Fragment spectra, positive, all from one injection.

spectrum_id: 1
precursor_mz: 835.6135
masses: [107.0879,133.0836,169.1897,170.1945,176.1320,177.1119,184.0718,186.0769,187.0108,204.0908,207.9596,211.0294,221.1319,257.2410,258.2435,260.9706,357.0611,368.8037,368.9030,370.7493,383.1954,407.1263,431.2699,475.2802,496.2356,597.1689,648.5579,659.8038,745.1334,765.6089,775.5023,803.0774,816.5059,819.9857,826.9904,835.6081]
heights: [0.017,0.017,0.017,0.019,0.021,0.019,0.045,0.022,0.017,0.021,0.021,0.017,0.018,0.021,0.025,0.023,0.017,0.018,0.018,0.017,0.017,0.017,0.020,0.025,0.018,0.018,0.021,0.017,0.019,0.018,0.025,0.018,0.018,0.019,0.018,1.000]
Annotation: Ion formula probably C44H88N2O10P+. This ion alone may not settle the call. Eluted at 12.2 min.

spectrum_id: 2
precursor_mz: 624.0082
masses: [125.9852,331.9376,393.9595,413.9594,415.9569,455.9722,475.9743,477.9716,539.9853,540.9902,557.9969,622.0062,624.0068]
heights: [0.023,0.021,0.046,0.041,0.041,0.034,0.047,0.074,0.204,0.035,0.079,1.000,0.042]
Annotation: Likely inorganic or metal-containing ion. Eluted at 14.6 min.

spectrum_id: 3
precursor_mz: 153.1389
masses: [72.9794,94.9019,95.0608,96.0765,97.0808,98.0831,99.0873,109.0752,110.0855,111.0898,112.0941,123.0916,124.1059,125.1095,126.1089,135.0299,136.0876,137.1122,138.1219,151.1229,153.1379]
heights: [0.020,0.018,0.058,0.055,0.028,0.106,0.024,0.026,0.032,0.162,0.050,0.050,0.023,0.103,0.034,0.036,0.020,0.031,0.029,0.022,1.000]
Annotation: The ion is C9H17N2+. Eluted at 16.2 min.

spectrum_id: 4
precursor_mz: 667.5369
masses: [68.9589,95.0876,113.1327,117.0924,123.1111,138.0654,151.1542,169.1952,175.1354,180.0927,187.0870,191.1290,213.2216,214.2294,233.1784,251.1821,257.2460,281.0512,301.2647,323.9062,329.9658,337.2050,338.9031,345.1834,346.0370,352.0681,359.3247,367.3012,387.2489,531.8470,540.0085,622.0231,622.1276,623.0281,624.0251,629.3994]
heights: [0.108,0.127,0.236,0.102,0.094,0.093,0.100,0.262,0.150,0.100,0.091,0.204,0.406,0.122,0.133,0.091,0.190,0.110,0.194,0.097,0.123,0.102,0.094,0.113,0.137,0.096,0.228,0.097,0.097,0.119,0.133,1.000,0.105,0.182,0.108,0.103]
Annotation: Fragments with one fitting formula: 169.1952 C12H25+, 113.1327 C8H17+. No confident formula. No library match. Eluted at 12.1 min.

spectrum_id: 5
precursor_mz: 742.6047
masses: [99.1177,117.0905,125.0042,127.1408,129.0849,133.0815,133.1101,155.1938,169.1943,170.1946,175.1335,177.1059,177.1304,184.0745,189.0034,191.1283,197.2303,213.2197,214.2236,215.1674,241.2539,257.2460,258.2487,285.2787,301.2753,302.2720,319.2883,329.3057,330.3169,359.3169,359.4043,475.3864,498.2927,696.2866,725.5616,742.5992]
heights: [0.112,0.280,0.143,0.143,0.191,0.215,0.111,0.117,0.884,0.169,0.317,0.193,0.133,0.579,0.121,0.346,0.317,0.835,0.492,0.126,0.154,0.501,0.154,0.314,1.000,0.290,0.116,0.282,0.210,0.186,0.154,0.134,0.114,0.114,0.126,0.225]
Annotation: Fragments with one fitting formula: 169.1943 C12H25+, 99.1177 C7H15+. No confident formula. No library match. Eluted at 12.5 min.

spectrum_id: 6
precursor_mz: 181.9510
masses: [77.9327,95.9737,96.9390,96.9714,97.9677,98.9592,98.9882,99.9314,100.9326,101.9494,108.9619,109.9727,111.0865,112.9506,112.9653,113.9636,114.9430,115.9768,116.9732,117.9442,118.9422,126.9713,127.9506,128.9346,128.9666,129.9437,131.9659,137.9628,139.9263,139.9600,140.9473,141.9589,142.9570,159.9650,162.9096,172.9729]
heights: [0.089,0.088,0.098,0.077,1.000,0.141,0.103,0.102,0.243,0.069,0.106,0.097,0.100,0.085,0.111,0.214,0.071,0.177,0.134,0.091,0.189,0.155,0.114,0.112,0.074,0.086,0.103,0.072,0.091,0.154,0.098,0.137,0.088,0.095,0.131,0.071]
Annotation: Likely inorganic or metal-containing ion. A better scan would help confirm this. Eluted at 16.6 min.

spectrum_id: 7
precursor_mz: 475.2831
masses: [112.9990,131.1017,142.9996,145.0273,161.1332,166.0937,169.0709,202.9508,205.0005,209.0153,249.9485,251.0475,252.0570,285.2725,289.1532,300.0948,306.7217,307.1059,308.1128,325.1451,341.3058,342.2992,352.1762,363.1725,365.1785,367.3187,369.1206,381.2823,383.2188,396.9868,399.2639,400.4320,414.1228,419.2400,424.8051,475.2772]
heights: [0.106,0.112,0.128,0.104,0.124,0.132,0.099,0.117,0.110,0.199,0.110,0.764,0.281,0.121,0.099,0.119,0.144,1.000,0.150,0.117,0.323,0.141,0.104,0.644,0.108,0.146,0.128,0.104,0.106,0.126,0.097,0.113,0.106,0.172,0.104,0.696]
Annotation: Fragments with one fitting formula: 161.1332 C12H17+. Tentative formulas, best first: C23H43N2O6S+, score 0.09. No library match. Eluted at 12.3 min.

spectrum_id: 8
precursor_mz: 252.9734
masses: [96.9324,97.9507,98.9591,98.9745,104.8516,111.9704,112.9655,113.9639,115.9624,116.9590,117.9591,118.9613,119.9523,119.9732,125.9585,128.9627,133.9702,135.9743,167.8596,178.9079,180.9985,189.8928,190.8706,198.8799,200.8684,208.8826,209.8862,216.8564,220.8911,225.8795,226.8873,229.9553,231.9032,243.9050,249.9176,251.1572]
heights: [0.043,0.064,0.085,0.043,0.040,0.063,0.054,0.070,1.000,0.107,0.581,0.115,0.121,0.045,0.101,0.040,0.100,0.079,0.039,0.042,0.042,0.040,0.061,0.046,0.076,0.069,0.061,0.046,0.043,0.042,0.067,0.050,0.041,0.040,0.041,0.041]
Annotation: Likely inorganic or metal-containing ion. Eluted at 16.3 min.

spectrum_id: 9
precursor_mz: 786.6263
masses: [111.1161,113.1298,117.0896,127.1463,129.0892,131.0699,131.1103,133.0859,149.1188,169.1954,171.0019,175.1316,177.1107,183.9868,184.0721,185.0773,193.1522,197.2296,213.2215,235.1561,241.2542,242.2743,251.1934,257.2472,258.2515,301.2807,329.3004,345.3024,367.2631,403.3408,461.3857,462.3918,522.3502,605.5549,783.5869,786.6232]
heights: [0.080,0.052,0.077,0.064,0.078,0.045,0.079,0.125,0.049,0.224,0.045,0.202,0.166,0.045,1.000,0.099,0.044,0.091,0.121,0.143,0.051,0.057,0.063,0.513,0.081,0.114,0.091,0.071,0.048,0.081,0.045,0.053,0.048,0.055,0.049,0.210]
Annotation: Fragments with one fitting formula: 169.1954 C12H25+, 111.1161 C8H15+. No confident formula. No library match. Eluted at 12.3 min.

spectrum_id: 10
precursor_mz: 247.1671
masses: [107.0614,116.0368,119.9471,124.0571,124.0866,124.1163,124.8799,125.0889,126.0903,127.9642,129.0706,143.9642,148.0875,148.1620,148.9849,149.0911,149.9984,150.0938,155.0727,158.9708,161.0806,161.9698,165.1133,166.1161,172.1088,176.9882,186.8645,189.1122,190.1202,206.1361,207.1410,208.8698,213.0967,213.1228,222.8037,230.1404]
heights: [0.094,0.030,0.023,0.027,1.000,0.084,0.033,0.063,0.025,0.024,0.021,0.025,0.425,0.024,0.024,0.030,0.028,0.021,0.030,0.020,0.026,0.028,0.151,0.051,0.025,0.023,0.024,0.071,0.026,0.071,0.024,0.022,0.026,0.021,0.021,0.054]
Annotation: Ion formula probably C12H19N6+. Eluted at 16.3 min.
Peak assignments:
230.1404: C12H16N5+ (NH3 lost)
189.1122: C10H13N4+ (C2H6N2 lost)
165.1133: C8H13N4+ (C4H6N2 lost)
148.0875: C8H10N3+ (C4H9N3 lost)
124.0866: C6H10N3+
107.0614: C6H7N2+

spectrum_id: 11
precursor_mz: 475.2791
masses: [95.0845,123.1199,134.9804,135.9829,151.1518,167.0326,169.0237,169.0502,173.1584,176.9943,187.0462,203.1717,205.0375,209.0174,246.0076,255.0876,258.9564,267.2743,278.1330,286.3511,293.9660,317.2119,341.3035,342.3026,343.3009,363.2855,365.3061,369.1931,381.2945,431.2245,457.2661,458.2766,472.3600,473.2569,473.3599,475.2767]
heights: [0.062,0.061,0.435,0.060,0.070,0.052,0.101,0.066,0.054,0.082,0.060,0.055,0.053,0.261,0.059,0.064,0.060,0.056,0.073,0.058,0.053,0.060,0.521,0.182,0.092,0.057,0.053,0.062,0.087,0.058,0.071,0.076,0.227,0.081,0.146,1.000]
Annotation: C22H45NaO7P+; most likely C22H45O7P as [M+Na]+. No structure assigned. Eluted at 11.4 min.
Possible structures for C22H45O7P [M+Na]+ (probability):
CCCCCCCCCCCCCCCCCC(=O)OCC(O)COP(=O)(O)OC 0.44
(2-methoxy-3-phosphonooxypropyl) octadecanoate, CCCCCCCCCCCCCCCCCC(=O)OCC(COP(=O)(O)O)OC 0.04
(2-ethoxy-2-phosphonooxyethyl) octadecanoate, CCCCCCCCCCCCCCCCCC(=O)OCC(OCC)OP(=O)(O)O 0.04
other 0.48
Peak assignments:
475.2767: precursor
457.2661: C22H43NaO6P+ (H2O lost)
381.2945: C21H42NaO4+ (CH3O3P lost)
363.2855: C21H40NaO3+
341.3035: C21H41O3+
317.2119: C20H29O3+
209.0174: C4H11NaO6P+
169.0502: C8H9O4+
167.0326: C8H7O4+
134.9804: CH5NaO4P+
95.0845: C7H11+

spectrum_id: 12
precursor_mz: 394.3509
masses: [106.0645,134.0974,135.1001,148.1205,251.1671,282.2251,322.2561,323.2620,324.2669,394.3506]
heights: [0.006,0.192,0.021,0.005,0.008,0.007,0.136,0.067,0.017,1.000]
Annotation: Ion formula probably C21H48NO5+. The call may need more than this one scan. Eluted at 13.6 min.
Peak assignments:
394.3506: precursor
322.2561: C16H36NO5+ (C5H12 lost)

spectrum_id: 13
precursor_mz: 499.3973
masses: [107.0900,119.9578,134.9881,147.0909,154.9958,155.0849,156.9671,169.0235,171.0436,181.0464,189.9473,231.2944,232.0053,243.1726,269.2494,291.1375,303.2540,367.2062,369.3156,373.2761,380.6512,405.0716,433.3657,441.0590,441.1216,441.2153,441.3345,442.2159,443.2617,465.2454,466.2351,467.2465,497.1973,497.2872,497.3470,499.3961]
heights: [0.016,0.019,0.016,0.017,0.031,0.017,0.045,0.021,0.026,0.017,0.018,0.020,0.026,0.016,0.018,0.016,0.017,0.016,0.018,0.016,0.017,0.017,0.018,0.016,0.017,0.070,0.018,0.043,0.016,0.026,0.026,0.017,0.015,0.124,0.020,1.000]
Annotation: Fragments with one fitting formula: 155.0849 C12H11+, 147.0909 C9H11N2+. No confident formula. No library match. Eluted at 12.4 min.

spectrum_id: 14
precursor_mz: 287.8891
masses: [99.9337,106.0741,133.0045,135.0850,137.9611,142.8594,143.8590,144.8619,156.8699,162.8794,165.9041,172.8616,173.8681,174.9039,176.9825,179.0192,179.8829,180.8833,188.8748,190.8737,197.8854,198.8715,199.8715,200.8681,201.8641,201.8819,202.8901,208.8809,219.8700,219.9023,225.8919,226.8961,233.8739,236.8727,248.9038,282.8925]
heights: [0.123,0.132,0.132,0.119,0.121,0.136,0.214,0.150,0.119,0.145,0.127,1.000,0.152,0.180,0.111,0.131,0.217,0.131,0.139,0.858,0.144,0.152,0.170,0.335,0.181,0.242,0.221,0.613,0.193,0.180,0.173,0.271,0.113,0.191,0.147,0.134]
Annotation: Likely inorganic or metal-containing ion. A better scan would help confirm this. Eluted at 16.7 min.

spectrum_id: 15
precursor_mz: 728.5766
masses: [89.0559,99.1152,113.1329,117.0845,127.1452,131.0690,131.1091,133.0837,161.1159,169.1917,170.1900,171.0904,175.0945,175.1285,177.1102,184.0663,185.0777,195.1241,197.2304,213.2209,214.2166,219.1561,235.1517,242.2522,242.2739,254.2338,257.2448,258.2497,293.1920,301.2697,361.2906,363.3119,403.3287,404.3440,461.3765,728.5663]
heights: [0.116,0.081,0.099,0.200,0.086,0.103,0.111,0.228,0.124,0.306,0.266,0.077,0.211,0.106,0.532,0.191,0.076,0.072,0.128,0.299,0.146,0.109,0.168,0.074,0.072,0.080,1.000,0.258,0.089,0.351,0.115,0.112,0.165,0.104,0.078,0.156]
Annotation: Fragments with one fitting formula: 170.1900 C11H24N+, 113.1329 C8H17+, 99.1152 C7H15+. No confident formula. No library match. Eluted at 12.0 min.

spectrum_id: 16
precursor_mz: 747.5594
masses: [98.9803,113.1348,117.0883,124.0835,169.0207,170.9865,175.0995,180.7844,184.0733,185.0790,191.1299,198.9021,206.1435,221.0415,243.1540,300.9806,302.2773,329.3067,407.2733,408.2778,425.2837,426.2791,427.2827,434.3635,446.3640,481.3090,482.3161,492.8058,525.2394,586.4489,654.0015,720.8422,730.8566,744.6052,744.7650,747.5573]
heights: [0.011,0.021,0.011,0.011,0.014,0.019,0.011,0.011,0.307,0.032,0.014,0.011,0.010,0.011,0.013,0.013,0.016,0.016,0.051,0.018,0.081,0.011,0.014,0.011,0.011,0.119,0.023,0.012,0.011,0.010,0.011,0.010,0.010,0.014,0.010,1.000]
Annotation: Ion formula probably C40H80N2O8P+. Eluted at 12.4 min.
Peak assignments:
747.5573: precursor
184.0733: C5H15NO4P+

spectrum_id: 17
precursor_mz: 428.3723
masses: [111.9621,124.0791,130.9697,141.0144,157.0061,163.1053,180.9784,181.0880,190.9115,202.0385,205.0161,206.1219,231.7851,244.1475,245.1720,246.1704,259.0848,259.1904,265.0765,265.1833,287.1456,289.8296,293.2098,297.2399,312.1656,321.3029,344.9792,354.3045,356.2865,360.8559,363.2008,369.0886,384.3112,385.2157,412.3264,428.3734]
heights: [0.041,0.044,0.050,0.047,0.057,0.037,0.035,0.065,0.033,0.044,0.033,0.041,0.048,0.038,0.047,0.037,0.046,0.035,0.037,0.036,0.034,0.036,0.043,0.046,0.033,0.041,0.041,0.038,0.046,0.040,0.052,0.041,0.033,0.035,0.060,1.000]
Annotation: Ion formula probably C25H50NO4+. Eluted at 14.6 min.

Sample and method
Sample origin: Homo sapiens
Instrument: maXis
Preparation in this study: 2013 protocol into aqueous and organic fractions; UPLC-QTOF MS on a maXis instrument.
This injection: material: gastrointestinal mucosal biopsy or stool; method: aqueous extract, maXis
Project: Human dataset
Keywords: Human, Gastrointestinal tract
